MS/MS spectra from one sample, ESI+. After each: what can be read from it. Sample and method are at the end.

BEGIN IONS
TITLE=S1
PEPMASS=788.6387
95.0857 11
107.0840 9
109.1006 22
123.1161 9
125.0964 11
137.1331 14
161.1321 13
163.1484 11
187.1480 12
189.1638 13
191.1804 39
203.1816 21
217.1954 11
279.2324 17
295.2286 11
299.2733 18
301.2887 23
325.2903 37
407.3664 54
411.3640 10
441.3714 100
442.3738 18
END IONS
Small ions: 137.1331 C10H17+, 125.0964 C8H13O+, 109.1006 C8H13+, 95.0857 C7H11+. Retention time: 16.6 min.

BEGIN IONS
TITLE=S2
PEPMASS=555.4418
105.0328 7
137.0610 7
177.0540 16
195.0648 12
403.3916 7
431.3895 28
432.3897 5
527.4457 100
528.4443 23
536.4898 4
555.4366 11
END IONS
Precursor loses CO to 527.4457. Ranked ion formulas (unconfirmed): C36H59O4+, score 0.88. Under C36H59O4+: peaks explained: 527.4457 C35H59O3+, 431.3895 C29H51O2+, 403.3916 C28H51O+, 195.0648 C10H11O4+, 177.0540 C10H9O3+, 105.0328 C7H5O+. Retention time: 16.6 min.

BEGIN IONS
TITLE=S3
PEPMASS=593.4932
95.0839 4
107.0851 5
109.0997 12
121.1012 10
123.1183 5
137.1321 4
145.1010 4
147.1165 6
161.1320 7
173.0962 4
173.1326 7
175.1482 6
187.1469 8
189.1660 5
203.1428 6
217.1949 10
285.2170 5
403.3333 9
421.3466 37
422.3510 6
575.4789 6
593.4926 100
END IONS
Small ions: 173.1326 C13H17+, 145.1010 C11H13+, 137.1321 C10H17+, 107.0851 C8H11+. Retention time: 17.0 min.

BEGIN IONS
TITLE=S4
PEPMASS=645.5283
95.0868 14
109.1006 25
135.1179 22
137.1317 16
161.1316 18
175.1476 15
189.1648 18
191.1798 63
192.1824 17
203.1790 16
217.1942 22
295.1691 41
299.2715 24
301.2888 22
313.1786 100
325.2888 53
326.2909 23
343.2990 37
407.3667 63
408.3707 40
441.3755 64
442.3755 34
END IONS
Tentative composition C40H70NO5+. What was isolated is the M+1 isotope of that ion. Retention time: 16.7 min.

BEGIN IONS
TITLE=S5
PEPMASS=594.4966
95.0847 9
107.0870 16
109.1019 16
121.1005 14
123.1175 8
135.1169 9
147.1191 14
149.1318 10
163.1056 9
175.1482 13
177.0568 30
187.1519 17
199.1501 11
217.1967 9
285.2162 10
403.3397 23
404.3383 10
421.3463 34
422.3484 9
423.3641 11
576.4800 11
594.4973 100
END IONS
Small ions: 109.1019 C8H13+, 95.0847 C7H11+. Retention time: 17.0 min.

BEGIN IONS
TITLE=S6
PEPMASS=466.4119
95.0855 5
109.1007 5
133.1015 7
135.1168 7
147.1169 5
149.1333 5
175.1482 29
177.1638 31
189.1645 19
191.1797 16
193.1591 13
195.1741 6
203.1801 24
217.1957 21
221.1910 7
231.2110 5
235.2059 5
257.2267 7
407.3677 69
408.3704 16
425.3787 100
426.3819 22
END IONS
Small ions: 109.1007 C8H13+, 95.0855 C7H11+. Retention time: 17.2 min.

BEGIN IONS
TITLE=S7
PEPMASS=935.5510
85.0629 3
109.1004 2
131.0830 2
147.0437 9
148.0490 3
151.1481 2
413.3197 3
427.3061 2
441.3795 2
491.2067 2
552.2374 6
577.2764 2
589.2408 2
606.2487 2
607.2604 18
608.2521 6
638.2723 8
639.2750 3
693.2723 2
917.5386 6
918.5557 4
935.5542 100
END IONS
Precursor loses H2O to 917.5386. Small ions: 151.1481 C11H19+, 109.1004 C8H13+. Retention time: 16.8 min.

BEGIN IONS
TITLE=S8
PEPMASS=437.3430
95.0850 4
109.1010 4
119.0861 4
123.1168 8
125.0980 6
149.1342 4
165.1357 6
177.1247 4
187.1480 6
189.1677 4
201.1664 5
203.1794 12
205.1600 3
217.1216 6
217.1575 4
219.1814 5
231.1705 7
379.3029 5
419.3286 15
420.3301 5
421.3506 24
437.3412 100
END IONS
Tentative composition C30H45O2+. Retention time: 17.0 min.

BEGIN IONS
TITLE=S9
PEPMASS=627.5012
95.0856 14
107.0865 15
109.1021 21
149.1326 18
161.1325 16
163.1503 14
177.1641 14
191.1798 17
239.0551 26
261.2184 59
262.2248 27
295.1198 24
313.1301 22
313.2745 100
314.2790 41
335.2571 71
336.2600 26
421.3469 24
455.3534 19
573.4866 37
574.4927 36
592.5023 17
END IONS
Small ions: 95.0856 C7H11+. Retention time: 17.0 min.

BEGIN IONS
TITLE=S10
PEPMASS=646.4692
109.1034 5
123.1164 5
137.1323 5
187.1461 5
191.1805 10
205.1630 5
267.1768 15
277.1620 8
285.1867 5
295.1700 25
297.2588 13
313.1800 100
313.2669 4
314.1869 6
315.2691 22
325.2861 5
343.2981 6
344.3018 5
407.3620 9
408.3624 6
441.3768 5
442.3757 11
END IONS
Tentative composition C38H64NO7+. Retention time: 16.8 min.
Peak assignments: m/z 137.1323 C10H17+; m/z 295.1700 C20H23O2+; m/z 297.2588 C22H33+; m/z 313.1800 C20H25O3+; m/z 315.2691 C22H35O+; m/z 343.2981 C24H39O+; m/z 408.3624 C29H46N+

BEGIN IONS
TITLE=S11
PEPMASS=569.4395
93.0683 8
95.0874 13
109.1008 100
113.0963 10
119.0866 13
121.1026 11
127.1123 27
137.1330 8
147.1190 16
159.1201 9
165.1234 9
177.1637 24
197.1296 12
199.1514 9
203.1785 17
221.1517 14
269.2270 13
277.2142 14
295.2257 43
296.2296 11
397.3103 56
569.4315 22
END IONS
Likely formula C40H56O2 ([M+H]+, ion C40H57O2+). A better scan would help confirm this. Retention time: 17.4 min.
Peak assignments: m/z 109.1008 C8H13+; m/z 113.0963 C7H13O+; m/z 127.1123 C8H15O+; m/z 137.1330 C10H17+; m/z 177.1637 C13H21+; m/z 203.1785 C15H23+; m/z 269.2270 C20H29+; m/z 397.3103 C27H41O2+; m/z 569.4315 C40H57O2+ precursor
Chance of each structure for C40H56O2 [M+H]+: Zeaxanthin, CC(C=CC=C(C)C=CC1=C(C)CC(O)CC1(C)C)=CC=CC=C(C)C=CC=C(C)C=CC1=C(C)CC(O)CC1(C)C, p=26%; CC(C=CC=C(C)C=CC1=C(C)CCCC1(C)C)=CC=CC=C(C)C=CC=C(C)C1=CC2C(C)(C)CC(O)CC2(C)O1, p=4%; Cryptocapsin, CC(C=CC=C(C)C=CC(=O)C1(C)CC(O)CC1(C)C)=CC=CC=C(C)C=CC=C(C)C=CC1=C(C)CCCC1(C)C, p=3%; not listed, p=67%

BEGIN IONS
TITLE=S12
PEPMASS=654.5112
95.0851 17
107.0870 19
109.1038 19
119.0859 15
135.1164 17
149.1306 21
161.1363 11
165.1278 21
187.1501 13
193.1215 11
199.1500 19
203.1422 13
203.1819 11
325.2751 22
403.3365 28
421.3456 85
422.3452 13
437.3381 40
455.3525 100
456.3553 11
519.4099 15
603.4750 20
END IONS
Tentative composition C41H68NO5+. Retention time: 16.6 min.
Peak assignments: m/z 95.0851 C7H11+; m/z 119.0859 C9H11+; m/z 165.1278 C11H17O+; m/z 193.1215 C12H17O2+; m/z 203.1422 C14H19O+; m/z 325.2751 C20H37O3+; m/z 403.3365 C30H43+; m/z 421.3456 C30H45O+; m/z 455.3525 C30H47O3+; m/z 519.4099 C35H53NO2+•

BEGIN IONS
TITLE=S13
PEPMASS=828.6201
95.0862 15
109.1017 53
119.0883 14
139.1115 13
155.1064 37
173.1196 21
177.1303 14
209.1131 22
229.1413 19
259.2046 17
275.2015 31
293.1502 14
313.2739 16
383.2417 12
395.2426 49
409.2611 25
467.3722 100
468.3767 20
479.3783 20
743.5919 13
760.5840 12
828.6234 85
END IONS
Small ions: 109.1017 C8H13+, 95.0862 C7H11+. Retention time: 16.8 min.

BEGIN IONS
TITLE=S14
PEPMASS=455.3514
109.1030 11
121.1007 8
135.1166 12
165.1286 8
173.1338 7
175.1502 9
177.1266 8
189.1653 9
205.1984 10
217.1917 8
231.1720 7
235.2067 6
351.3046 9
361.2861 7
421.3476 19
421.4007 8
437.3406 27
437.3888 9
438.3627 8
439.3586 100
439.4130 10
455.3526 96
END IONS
Ion formula C30H47O3+; adduct and structure open. Retention time: 16.9 min.

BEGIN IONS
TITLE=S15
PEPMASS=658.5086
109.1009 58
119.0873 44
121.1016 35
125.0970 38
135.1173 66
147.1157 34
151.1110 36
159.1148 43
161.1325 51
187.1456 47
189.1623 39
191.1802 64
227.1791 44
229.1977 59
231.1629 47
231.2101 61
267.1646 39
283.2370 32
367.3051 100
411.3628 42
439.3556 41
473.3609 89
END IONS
Tentative composition C37H72NO6S+. Retention time: 16.7 min.
Peak assignments: m/z 109.1009 C8H13+; m/z 125.0970 C8H13O+; m/z 151.1110 C10H15O+; m/z 191.1802 C14H23+; m/z 227.1791 C17H23+; m/z 229.1977 C14H29S+; m/z 231.1629 C15H21NO+•; m/z 231.2101 C17H27+; m/z 267.1646 C15H25NOS+•

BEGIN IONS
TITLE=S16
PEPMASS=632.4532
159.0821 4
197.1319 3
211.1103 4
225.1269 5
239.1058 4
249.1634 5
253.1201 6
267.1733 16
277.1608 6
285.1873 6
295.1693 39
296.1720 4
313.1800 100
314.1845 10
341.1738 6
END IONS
Tentative composition C37H62NO7+. Retention time: 16.5 min.
Peak assignments: m/z 225.1269 C16H17O+; m/z 239.1058 C16H15O2+; m/z 249.1634 C19H21+; m/z 267.1733 C19H23O+; m/z 295.1693 C20H23O2+; m/z 313.1800 C20H25O3+; m/z 341.1738 C21H25O4+

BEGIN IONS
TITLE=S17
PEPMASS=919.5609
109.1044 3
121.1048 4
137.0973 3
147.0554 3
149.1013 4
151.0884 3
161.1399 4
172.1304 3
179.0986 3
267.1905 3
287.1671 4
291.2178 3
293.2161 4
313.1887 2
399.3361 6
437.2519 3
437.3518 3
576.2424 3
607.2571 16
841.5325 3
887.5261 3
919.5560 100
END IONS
Not annotated. Retention time: 17.0 min.

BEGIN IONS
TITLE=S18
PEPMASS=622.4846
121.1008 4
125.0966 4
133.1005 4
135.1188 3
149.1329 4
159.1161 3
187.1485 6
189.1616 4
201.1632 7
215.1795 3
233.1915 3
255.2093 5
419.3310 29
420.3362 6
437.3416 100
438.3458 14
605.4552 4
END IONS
Likely formula C40H60O4 ([M+NH4]+, ion C40H64NO4+). Retention time: 17.1 min.
Peak assignments: m/z 125.0966 C8H13O+; m/z 187.1485 C14H19+; m/z 201.1632 C15H21+; m/z 255.2093 C19H27+; m/z 419.3310 C30H43O+; m/z 437.3416 C30H45O2+; m/z 605.4552 C40H61O4+

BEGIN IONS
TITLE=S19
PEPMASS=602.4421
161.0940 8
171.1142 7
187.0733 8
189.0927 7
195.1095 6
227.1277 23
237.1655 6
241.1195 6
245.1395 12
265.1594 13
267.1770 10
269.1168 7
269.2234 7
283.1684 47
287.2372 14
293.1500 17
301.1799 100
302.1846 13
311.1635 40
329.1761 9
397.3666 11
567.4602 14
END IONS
Likely formula C36H56O6 ([M+NH4]+, ion C36H60NO6+). Retention time: 16.6 min.
Peak assignments: m/z 227.1277 C12H19O4+; m/z 245.1395 C12H21O5+; m/z 265.1594 C19H21O+; m/z 269.1168 C17H17O3+; m/z 283.1684 C19H23O2+; m/z 287.2372 C20H31O+; m/z 301.1799 C19H25O3+; m/z 311.1635 C20H23O3+; m/z 329.1761 C20H25O4+; m/z 397.3666 C25H49O3+

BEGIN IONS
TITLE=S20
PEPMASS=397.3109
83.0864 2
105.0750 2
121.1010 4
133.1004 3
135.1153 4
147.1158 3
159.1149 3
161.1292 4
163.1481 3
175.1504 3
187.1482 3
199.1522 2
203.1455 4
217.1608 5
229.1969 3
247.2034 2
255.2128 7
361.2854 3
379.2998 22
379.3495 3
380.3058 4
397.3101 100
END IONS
Ion formula C27H41O2+; adduct and structure open. Retention time: 16.7 min.

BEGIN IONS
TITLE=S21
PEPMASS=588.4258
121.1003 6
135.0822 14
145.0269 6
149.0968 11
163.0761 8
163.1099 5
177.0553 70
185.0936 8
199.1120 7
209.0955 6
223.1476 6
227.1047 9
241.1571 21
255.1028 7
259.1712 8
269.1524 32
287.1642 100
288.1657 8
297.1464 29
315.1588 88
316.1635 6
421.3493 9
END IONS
Tentative composition C35H58NO6+. Retention time: 16.7 min.
Peak assignments: m/z 149.0968 C10H13O+; m/z 163.0761 C10H11O2+; m/z 177.0553 C10H9O3+; m/z 199.1120 C14H15O+; m/z 209.0955 C15H13O+; m/z 223.1476 C17H19+; m/z 255.1028 C16H15O3+; m/z 269.1524 C18H21O2+; m/z 287.1642 C18H23O3+; m/z 315.1588 C19H23O4+

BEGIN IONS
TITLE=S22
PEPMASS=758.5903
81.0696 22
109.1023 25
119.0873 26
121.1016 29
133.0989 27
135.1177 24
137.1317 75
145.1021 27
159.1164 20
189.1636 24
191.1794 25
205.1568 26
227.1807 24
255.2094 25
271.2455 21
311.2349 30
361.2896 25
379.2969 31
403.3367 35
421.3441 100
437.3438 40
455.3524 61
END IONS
Small ions: 159.1164 C12H15+, 137.1317 C10H17+, 81.0696 C6H9+. Retention time: 16.7 min.

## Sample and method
Source given for the study: eudicotyledons
Acquired on: Maxis II q-TOF
Preparation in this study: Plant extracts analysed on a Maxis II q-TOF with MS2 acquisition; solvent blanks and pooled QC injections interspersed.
Data set: Various plant parts
Accession: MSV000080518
